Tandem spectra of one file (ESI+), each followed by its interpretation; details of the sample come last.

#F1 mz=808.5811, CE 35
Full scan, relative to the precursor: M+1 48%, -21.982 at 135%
86.097 12 C5H12N+
184.073 100 C5H15NO4P+
202.976 5
257.894 5
262.050 12
305.704 4
Assignment: Likely formula C46H82NO8P ([M+H]+, ion C46H83NO8P+). RT 219 s.

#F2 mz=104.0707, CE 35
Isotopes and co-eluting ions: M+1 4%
57.034 15 C3H5O+ loss of CH5NO
75.045 4 C3H7O2+ loss of CH3N
86.060 100 C4H8NO+ loss of H2O
104.071 89 C4H10NO2+ precursor
Assignment: [M+H]+ of C4H9NO2; a weak lead is 3-aminoisobutanoic acid, CC(CN)C(=O)O or something close to it. RT 222 s.
Ranked candidates for C4H9NO2 [M+H]+: 3-aminoisobutanoic acid, CC(CN)C(=O)O 0.40 | something else 0.60

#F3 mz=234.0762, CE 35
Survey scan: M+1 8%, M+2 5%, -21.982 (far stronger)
85.029 35 C4H5O2+ loss of C3H12NNaO2S
112.073 14 C4H11NNaO+ loss of C3H6O3S
144.993 100 C3H6NaO3S+ loss of C4H11NO
163.003 5 C3H8NaO4S+ loss of C4H9N
173.081 5
217.106 6
234.075 30 C7H17NNaO4S+ precursor
Assignment: [M+Na]+ of C7H17NO4S; best candidate, uncertain: C[N+](C)(CCO)CCCS(=O)(=O)[O-]. RT 222 s.
Ranked candidates for C7H17NO4S [M+Na]+: C[N+](C)(CCO)CCCS(=O)(=O)[O-] 0.57 | something else 0.43

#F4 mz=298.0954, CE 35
136.061 83 C5H6N5+ loss of C6H10O3S
152.056 100 C5H6N5O+ loss of C6H10O2S
166.072 22 C6H8N5O+ loss of C5H8O2S
Assignment: [M+H]+ of C11H15N5O3S; best candidate, uncertain: 5'-methylthioadenosine, CSCC1OC(n2cnc3c(N)ncnc32)C(O)C1O. This scan alone may not settle the call. The spectrum may be mixed. RT 226 s.
Ranked candidates for C11H15N5O3S [M+H]+: 5'-methylthioadenosine, CSCC1OC(n2cnc3c(N)ncnc32)C(O)C1O 0.63 | something else 0.37

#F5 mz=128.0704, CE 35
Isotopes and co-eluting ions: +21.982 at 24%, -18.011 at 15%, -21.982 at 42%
62.053 38
63.081 32
67.055 45 C5H7+ loss of CH3NO2
84.045 100 C4H6NO+ loss of C2H4O
105.047 43
Assignment: Tentative composition C6H10NO2+. RT 229 s.

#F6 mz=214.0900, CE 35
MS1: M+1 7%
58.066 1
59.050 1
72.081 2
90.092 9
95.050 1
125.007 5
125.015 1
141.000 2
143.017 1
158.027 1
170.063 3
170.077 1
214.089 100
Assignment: Tentative composition C7H18NO4S+. The selected precursor is its M+2 isotope peak. RT 235 s.

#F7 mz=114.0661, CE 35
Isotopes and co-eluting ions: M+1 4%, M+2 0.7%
68.050 1
72.045 3 C3H6NO+ loss of CH2N2
86.072 10 C3H8N3+ loss of CO
104.082 1
114.066 100 C4H8N3O+ precursor
Assignment: [M+H]+ of C4H7N3O, probably Creatinine, CN1CC(=O)NC1=N. RT 238 s.
Ranked candidates: Creatinine, CN1CC(=O)NC1=N as [M+H]+ 0.71 | Creatine, CN(CC(=O)O)C(=N)N as [M+H-H2O]+ 0.05 | something else 0.24

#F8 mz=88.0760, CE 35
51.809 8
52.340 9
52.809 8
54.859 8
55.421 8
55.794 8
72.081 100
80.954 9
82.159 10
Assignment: The ion is C4H10NO+. This scan alone may not settle the call. RT 241 s.

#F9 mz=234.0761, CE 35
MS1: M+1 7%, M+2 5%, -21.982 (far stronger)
85.029 15 C4H5O2+ loss of C3H12NNaO2S
112.073 14 C4H11NNaO+ loss of C3H6O3S
144.993 100 C3H6NaO3S+ loss of C4H11NO
163.003 5 C3H8NaO4S+ loss of C4H9N
173.081 5
217.107 5
234.076 39 C7H17NNaO4S+ precursor
Assignment: [M+Na]+ of C7H17NO4S; best candidate, uncertain: C[N+](C)(CCO)CCCS(=O)(=O)[O-]. RT 245 s.
Ranked candidates for C7H17NO4S [M+Na]+: C[N+](C)(CCO)CCCS(=O)(=O)[O-] 0.57 | something else 0.43

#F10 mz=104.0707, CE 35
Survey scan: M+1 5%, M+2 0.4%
57.034 18 C3H5O+ loss of CH5NO
58.066 6 C3H8N+ loss of CH2O2
75.044 5 C3H7O2+ loss of CH3N
86.060 100 C4H8NO+ loss of H2O
104.071 81 C4H10NO2+ precursor
Assignment: [M+H]+ of C4H9NO2; a weak lead is 3-aminoisobutanoic acid, CC(CN)C(=O)O or something close to it. RT 245 s.
Ranked candidates for C4H9NO2 [M+H]+: 3-aminoisobutanoic acid, CC(CN)C(=O)O 0.40 | something else 0.60

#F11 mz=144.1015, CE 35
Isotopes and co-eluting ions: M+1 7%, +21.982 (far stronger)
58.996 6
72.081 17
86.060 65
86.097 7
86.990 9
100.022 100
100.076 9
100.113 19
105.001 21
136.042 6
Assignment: The ion is C7H14NO2+. Much of the strong signal is not assigned to this ion. RT 248 s.

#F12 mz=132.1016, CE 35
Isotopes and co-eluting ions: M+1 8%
86.097 100 C5H12N+ loss of CH2O2
114.055 4
132.102 5 C6H14NO2+ precursor
Assignment: Likely formula C6H13NO2 ([M+H]+, ion C6H14NO2+). Likely class: Carboxylic acids and derivatives. RT 251 s.
Ranked candidates for C6H13NO2 [M+H]+: Isoleucine, CCC(C)C(N)C(=O)O 0.18 | Leucine, CC(C)CC(N)C(=O)O 0.06 | 2-(propylamino)propanoic acid, CCCNC(C)C(=O)O 0.03 | something else 0.73

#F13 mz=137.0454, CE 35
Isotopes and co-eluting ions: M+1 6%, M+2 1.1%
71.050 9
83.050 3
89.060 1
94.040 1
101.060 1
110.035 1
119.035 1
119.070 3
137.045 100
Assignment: The ion is C5H5N4O+. RT 254 s.

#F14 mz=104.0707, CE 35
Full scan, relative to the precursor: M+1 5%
57.034 18 C3H5O+ loss of CH5NO
58.066 7 C3H8N+ loss of CH2O2
75.044 5 C3H7O2+ loss of CH3N
86.060 100 C4H8NO+ loss of H2O
104.071 94 C4H10NO2+ precursor
Assignment: [M+H]+ of C4H9NO2; a weak lead is 3-aminoisobutanoic acid, CC(CN)C(=O)O or something close to it. RT 267 s.
Ranked candidates for C4H9NO2 [M+H]+: 3-aminoisobutanoic acid, CC(CN)C(=O)O 0.40 | something else 0.60

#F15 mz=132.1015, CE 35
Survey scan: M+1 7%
86.097 100 C5H12N+ loss of CH2O2
Assignment: Likely formula C6H13NO2 ([M+H]+, ion C6H14NO2+). RT 274 s.
Ranked candidates for C6H13NO2 [M+H]+: Leucine, CC(C)CC(N)C(=O)O 0.32 | Isoleucine, CCC(C)C(N)C(=O)O 0.10 | Norleucine, CCCCC(N)C(=O)O 0.04 | something else 0.54

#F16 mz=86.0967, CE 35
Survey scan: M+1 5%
56.050 2 C3H6N+ loss of C2H6
57.058 6
58.066 4 C3H8N+ loss of C2H4
66.911 2
69.070 43 C5H9+ loss of NH3
86.097 100 C5H12N+ precursor
Assignment: Likely formula C5H11N ([M+H]+, ion C5H12N+). RT 274 s.

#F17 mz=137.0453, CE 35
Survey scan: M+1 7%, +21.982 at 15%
71.049 1
94.040 1 C4H4N3+ loss of HNCO
110.035 1 C4H4N3O+ loss of HCN
119.035 1 C5H3N4+ loss of H2O
137.045 100 C5H5N4O+ precursor
Assignment: Likely formula C5H4N4O ([M+H]+, ion C5H5N4O+). RT 277 s.
Ranked candidates for C5H4N4O [M+H]+: Hypoxanthine, Oc1ncnc2nc[nH]c12 0.32 | Allopurinol, Oc1ncnc2n[nH]cc12 0.08 | 2-Hydroxypurine, O=c1ncc2[nH]cnc2[nH]1 0.05 | something else 0.55

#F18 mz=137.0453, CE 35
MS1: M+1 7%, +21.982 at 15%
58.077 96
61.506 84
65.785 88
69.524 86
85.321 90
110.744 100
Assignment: The ion is C5H5N4O+. This scan alone may not settle the call. Much of the strong signal is not assigned to this ion. RT 277 s.

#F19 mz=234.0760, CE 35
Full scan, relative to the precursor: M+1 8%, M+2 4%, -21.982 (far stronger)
112.073 15 C4H11NNaO+ loss of C3H6O3S
144.993 100 C3H6NaO3S+ loss of C4H11NO
173.081 4
234.076 33 C7H17NNaO4S+ precursor
Assignment: [M+Na]+ of C7H17NO4S; best candidate, uncertain: C[N+](C)(CCO)CCCS(=O)(=O)[O-]. Likely class: Organic sulfonic acids and derivatives. RT 280 s.
Ranked candidates for C7H17NO4S [M+Na]+: C[N+](C)(CCO)CCCS(=O)(=O)[O-] 0.58 | something else 0.42

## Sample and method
Species: Mus musculus
Mass spectrometer: Thermo Q Exactive Orbitrap
Genotype: wild type dam
Health: normal pregnancy (euglycemic)
Material: fetal brain
Treatment: 13C-glucose infusion of dam for 3 hours
Time: embryonic day 15
Sample: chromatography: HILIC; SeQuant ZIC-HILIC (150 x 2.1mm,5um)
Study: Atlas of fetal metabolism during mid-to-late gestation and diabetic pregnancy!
